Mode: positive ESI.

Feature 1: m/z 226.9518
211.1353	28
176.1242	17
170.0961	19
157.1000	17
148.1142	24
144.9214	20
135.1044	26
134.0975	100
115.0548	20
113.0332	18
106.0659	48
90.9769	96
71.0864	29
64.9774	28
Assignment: Formula: undetermined. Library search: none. Retention time: 1035 s.

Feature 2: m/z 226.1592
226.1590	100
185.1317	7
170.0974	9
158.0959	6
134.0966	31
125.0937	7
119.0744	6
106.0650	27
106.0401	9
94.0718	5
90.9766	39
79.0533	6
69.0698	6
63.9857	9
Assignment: Ion formula C16H20N+; adduct and structure open. Retention time: 1036 s.

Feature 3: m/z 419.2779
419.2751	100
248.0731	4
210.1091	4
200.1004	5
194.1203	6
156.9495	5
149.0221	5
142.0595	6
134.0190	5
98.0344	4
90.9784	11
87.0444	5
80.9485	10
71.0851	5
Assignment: Fragments with one fitting formula: 98.0344 C3H4N3O+, 87.0444 C4H7O2+, 71.0851 C5H11+. Formula: undetermined. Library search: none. Retention time: 1038 s.

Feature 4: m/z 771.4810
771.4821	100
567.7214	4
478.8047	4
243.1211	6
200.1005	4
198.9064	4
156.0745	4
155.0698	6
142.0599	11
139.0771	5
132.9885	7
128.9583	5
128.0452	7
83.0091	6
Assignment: Ion formula probably C46H68NaO8+. Retention time: 1041 s.

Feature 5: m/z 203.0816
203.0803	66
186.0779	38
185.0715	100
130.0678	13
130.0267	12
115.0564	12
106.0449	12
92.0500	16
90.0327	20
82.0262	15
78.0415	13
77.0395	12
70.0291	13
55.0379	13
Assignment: Tentatively Vasicinone, O=c1c2ccccc2nc2n1CCC2O (C11H10N2O2, [M+H]+). Retention time: 1042 s.
Assigned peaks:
- 70.0291 = C3H4NO+
- 77.0395 = C6H5+
- 92.0500 = C6H6N+
- 185.0715 = C11H9N2O+
- 203.0803 = C11H11N2O2+ precursor
Chance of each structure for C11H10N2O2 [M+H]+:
- Vasicinone, O=c1c2ccccc2nc2n1CCC2O 58%
- something else 42%

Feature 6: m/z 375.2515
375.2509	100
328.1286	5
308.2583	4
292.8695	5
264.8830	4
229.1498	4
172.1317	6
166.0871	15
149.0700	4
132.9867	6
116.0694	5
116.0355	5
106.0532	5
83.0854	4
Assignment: Fragments with one fitting formula: 83.0854 C6H11+. Formula: undetermined. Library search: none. Retention time: 1043 s.

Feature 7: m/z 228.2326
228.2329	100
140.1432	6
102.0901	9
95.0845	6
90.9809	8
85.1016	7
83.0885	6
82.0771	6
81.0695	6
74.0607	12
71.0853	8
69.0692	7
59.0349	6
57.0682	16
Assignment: Ion formula probably C14H30NO+. Retention time: 1044 s.

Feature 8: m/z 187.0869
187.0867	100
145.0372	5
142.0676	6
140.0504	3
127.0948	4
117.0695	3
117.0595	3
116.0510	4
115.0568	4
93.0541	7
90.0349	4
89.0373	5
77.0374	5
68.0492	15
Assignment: Ion C11H11N2O+, likely [M+H]+ of C11H10N2O; structure open. Retention time: 1046 s.

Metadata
Organism or sample type: Pseudomonas aeruginosa
Acquired on: timsTOF Pro
Medium: LB medium
Extract: methanol
Strain: isolate CH2706
Method: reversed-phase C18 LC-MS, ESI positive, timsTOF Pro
Material: bacterial cell pellet
Time: grown to OD600 about 2
Project: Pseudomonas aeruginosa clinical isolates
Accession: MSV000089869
